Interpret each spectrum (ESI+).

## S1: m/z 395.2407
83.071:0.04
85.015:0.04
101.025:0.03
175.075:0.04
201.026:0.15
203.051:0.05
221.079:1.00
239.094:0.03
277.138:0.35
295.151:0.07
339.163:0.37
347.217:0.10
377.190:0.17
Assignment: Best ion formula, uncertain: C22H35O6+. This ion alone may not settle the call. Some main peaks are unassigned, so the spectrum may be mixed. Elutes at 9.6 min.

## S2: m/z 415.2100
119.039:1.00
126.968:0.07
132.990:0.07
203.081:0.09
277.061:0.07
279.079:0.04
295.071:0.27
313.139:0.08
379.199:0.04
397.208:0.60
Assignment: Best ion formula, uncertain: C24H31O6+. A better scan would help confirm this. Some main peaks are unassigned, so the spectrum may be mixed. Elutes at 9.7 min.

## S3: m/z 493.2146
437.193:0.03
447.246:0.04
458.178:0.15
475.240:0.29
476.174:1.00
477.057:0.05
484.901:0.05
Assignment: Best ion formula, uncertain: C24H33N2O9+. A better scan would help confirm this. Some main peaks are unassigned, so the spectrum may be mixed. Elutes at 9.7 min.

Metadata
Organism: Homo sapiens
Mass spectrometer: LTQ Orbitrap Velos
Study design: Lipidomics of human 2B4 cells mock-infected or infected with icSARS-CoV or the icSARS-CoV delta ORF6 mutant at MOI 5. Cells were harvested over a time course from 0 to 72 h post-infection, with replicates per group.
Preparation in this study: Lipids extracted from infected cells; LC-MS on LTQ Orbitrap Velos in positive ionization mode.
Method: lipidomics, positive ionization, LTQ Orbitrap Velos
Treatment: icSARS-CoV infection
Material: cells
Time: 48 h post-infection
Strain: 2B4
Dose: MOI 5
Dataset: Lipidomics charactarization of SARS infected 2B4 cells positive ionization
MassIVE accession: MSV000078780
